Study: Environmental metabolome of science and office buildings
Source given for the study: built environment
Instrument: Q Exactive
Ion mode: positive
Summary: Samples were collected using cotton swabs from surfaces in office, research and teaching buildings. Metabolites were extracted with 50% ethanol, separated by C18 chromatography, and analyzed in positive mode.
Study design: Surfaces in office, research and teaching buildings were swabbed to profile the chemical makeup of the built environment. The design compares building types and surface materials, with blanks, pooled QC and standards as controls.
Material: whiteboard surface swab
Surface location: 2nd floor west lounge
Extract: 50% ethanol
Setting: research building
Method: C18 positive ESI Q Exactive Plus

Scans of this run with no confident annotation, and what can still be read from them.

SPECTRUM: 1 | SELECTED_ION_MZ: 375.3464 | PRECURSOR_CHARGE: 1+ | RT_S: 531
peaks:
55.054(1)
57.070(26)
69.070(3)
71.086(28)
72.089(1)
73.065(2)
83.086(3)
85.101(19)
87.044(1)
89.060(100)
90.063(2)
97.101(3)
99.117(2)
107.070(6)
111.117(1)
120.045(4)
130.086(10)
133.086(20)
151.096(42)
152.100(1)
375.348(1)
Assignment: [M+H]+ of C22H46O4; a weak lead is 1-[2-[2-(2-butoxyethoxy)ethoxy]ethoxy]dodecane, CCCCCCCCCCCCOCCOCCOCCOCCCC or something close to it. Class: Organooxygen compounds.
Ranked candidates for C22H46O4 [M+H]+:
  1-[2-[2-(2-butoxyethoxy)ethoxy]ethoxy]dodecane, CCCCCCCCCCCCOCCOCCOCCOCCCC, p=61%
  2-[2-(2-hexadecoxyethoxy)ethoxy]ethanol, CCCCCCCCCCCCCCCCOCCOCCOCCO, p=9%
  other, p=30%
Peak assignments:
  57.070 C4H9+
  71.086 C5H11+
  85.101 C6H13+
  107.070 C4H11O3+
  151.096 C6H15O4+
  375.348 C22H47O4+ precursor

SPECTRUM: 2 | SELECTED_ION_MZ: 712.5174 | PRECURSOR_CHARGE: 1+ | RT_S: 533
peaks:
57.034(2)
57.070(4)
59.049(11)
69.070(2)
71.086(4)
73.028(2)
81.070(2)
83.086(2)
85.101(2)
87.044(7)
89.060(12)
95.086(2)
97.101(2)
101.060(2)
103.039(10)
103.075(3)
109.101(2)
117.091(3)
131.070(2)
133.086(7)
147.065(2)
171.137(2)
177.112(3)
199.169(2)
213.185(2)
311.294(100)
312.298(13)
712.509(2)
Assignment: Likely CCCCCCCCCCCCCCCCCC(=O)OCCOCCOCCOCCOCCOCCOCCOCCOCC(=O)O or a close isomer (C36H70O12, [M+NH4]+). Class: Carboxylic acids and derivatives.
Ranked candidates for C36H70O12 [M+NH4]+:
  CCCCCCCCCCCCCCCCCC(=O)OCCOCCOCCOCCOCCOCCOCCOCCOCC(=O)O, p=71%
  other, p=29%
Peak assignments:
  57.070 C4H9+
  59.049 C3H7O+
  87.044 C4H7O2+
  89.060 C4H9O2+
  103.039 C4H7O3+
  133.086 C6H13O3+
  311.294 C20H39O2+

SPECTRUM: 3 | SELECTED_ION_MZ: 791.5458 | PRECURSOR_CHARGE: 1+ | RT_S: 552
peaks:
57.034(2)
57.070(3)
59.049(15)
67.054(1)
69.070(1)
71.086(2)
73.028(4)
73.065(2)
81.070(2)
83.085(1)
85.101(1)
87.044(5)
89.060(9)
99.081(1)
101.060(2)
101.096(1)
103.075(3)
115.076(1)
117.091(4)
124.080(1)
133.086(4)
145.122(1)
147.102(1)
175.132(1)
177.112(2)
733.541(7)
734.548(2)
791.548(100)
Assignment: [M+Na]+ of C40H80O13; a weak lead is CCCCCCCCCCCCCCCCCCOCCOCCOCCOCCOCCOCCOCCOCCOCCOCCOCC(=O)O or something close to it. Another ion of the same compound would help confirm this.
Peak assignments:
  57.034 C3H5O+
  57.070 C4H9+
  59.049 C3H7O+
  67.054 C5H7+
  69.070 C5H9+
  71.086 C5H11+
  73.028 C3H5O2+
  73.065 C4H9O+
  81.070 C6H9+
  83.085 C6H11+
  85.101 C6H13+
  87.044 C4H7O2+
  89.060 C4H9O2+
  99.081 C6H11O+
  101.060 C5H9O2+
  101.096 C6H13O+
  103.075 C5H11O2+
  115.076 C6H11O2+
  117.091 C6H13O2+
  133.086 C6H13O3+
  145.122 C8H17O2+
  147.102 C7H15O3+
  175.132 C9H19O3+
  177.112 C8H17O4+
  733.541 C38H78NaO11+ (C2H2O2 lost)
  791.548 C40H80NaO13+ precursor

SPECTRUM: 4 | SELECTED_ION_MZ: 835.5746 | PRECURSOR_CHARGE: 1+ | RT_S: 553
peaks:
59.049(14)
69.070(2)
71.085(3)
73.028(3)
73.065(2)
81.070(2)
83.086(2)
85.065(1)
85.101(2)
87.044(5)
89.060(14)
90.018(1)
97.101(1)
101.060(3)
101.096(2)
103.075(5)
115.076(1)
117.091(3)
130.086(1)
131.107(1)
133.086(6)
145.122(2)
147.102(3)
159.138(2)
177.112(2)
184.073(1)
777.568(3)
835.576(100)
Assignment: Likely formula C42H84O14 ([M+Na]+, ion C42H84NaO14+). Another ion of the same compound would help confirm this.
Peak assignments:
  59.049 C3H7O+
  69.070 C5H9+
  71.085 C5H11+
  73.028 C3H5O2+
  73.065 C4H9O+
  81.070 C6H9+
  83.086 C6H11+
  85.065 C5H9O+
  85.101 C6H13+
  87.044 C4H7O2+
  89.060 C4H9O2+
  97.101 C7H13+
  101.060 C5H9O2+
  101.096 C6H13O+
  103.075 C5H11O2+
  115.076 C6H11O2+
  117.091 C6H13O2+
  131.107 C7H15O2+
  133.086 C6H13O3+
  145.122 C8H17O2+
  147.102 C7H15O3+
  159.138 C9H19O2+
  177.112 C8H17O4+
  184.073 C9H12O4+•
  777.568 C40H82NaO12+ (C2H2O2 lost)
  835.576 C42H84NaO14+ precursor

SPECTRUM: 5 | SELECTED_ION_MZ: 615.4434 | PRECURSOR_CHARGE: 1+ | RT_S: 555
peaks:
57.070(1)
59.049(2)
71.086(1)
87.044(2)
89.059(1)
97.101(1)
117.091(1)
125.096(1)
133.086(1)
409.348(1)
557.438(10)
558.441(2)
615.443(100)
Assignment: [M+Na]+ of C32H64O9; a weak lead is CCCCCCCCCCCCCCCCCCOCCOCCOCCOCCOCCOCCOCC(=O)O or something close to it. Another ion of the same compound would help confirm this.
Peak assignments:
  57.070 C4H9+
  59.049 C3H7O+
  71.086 C5H11+
  87.044 C4H7O2+
  97.101 C7H13+
  117.091 C6H13O2+
  125.096 C8H13O+
  557.438 C30H62NaO7+ (C2H2O2 lost)
  615.443 C32H64NaO9+ precursor

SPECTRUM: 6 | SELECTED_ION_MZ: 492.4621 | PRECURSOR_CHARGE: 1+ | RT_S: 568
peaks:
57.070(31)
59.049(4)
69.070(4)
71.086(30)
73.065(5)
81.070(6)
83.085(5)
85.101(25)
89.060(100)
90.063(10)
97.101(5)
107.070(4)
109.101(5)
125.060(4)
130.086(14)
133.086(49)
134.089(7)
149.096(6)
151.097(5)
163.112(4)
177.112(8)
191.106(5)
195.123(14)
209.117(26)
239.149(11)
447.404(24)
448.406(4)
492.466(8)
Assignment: [M+NH4]+ of C28H58O5; a weak lead is 2-[2-[2-(2-icosoxyethoxy)ethoxy]ethoxy]ethanol, CCCCCCCCCCCCCCCCCCCCOCCOCCOCCOCCO or something close to it.
Ranked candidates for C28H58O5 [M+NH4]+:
  2-[2-[2-(2-icosoxyethoxy)ethoxy]ethoxy]ethanol, CCCCCCCCCCCCCCCCCCCCOCCOCCOCCOCCO, p=41%
  other, p=59%
Peak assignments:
  57.070 C4H9+
  59.049 C3H7O+
  69.070 C5H9+
  71.086 C5H11+
  73.065 C4H9O+
  81.070 C6H9+
  83.085 C6H11+
  85.101 C6H13+
  97.101 C7H13+
  109.101 C8H13+
  125.060 C7H9O2+
  149.096 C10H13O+
  151.097 C6H15O4+
  195.123 C8H19O5+
  447.404 C26H55O5+ (C2H7N lost)
  492.466 C28H62NO5+ precursor

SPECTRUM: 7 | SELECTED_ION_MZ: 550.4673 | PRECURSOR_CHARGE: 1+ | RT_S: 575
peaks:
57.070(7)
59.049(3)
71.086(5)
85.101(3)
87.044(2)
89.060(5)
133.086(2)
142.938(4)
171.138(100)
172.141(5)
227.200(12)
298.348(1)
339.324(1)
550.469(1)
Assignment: Tentative formulas, best first: C30H64NO7+ 0.88. Assuming C30H64NO7+: fragment formulas: 227.200 C14H27O2+, 171.138 C10H19O2+, 71.086 C5H11+, 57.070 C4H9+.

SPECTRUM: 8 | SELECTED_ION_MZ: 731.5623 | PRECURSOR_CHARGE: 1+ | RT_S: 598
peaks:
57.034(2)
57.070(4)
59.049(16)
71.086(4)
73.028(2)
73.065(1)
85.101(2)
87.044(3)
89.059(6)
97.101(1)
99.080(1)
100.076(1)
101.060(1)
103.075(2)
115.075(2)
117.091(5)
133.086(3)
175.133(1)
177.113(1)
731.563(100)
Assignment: Likely formula C39H80O10 ([M+Na]+, ion C39H80NaO10+). Class: Organooxygen compounds. Another ion of the same compound would help confirm this.
Peak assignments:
  57.034 C3H5O+
  57.070 C4H9+
  59.049 C3H7O+
  71.086 C5H11+
  73.028 C3H5O2+
  85.101 C6H13+
  87.044 C4H7O2+
  99.080 C6H11O+
  101.060 C5H9O2+
  103.075 C5H11O2+
  115.075 C6H11O2+
  117.091 C6H13O2+
  175.133 C9H19O3+
  731.563 C39H80NaO10+ precursor

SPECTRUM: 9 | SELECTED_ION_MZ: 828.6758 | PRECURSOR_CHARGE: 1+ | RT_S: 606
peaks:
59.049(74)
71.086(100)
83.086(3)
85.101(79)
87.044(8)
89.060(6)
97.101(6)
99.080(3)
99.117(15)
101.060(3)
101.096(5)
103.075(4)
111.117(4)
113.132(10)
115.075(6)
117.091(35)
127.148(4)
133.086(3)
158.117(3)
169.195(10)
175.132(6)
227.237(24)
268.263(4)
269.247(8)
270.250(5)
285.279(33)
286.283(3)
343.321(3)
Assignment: By mass alone: 169.195 C12H25+, 117.091 C6H13O2+, 115.075 C6H11O2+, 113.132 C8H17+, 101.096 C6H13O+, 99.117 C7H15+, 97.101 C7H13+, 89.060 C4H9O2+, 87.044 C4H7O2+, 85.101 C6H13+, 71.086 C5H11+, 59.049 C3H7O+.

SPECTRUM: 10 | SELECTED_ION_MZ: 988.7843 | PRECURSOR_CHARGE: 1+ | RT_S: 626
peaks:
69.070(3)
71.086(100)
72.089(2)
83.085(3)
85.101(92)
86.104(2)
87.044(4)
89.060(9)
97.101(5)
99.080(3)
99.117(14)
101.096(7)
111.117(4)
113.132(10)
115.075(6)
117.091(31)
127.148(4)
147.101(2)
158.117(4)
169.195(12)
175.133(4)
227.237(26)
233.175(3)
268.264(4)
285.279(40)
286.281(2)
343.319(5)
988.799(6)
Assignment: By mass alone: 169.195 C12H25+, 117.091 C6H13O2+, 115.075 C6H11O2+, 113.132 C8H17+, 101.096 C6H13O+, 99.117 C7H15+, 97.101 C7H13+, 89.060 C4H9O2+, 85.101 C6H13+, 71.086 C5H11+.

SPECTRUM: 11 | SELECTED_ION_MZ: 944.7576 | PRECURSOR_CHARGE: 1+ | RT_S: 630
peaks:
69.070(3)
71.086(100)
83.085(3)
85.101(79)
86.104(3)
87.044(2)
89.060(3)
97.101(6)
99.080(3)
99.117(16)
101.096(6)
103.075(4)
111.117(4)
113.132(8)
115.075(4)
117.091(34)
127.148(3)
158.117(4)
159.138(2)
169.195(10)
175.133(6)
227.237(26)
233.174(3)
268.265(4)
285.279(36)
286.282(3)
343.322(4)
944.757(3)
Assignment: By mass alone: 169.195 C12H25+, 117.091 C6H13O2+, 113.132 C8H17+, 101.096 C6H13O+, 99.117 C7H15+, 97.101 C7H13+, 85.101 C6H13+, 71.086 C5H11+.

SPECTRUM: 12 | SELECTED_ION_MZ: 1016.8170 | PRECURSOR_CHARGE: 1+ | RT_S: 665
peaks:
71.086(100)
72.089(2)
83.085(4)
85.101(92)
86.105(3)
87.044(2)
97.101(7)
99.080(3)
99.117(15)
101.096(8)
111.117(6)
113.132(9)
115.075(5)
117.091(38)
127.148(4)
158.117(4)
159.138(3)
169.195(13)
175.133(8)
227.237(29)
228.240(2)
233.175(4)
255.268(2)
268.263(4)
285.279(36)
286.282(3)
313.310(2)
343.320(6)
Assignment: By mass alone: 169.195 C12H25+, 117.091 C6H13O2+, 113.132 C8H17+, 111.117 C8H15+, 101.096 C6H13O+, 99.117 C7H15+, 97.101 C7H13+, 85.101 C6H13+, 71.086 C5H11+.

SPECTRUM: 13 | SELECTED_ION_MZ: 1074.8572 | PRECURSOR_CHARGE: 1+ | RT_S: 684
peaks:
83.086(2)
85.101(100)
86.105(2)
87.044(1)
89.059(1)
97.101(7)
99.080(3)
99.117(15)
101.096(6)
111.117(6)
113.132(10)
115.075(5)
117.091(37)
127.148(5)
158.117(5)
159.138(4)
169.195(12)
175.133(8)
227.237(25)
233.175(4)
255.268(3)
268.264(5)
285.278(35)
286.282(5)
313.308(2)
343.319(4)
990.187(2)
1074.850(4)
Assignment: By mass alone: 169.195 C12H25+, 117.091 C6H13O2+, 115.075 C6H11O2+, 113.132 C8H17+, 111.117 C8H15+, 101.096 C6H13O+, 99.117 C7H15+, 97.101 C7H13+, 85.101 C6H13+.
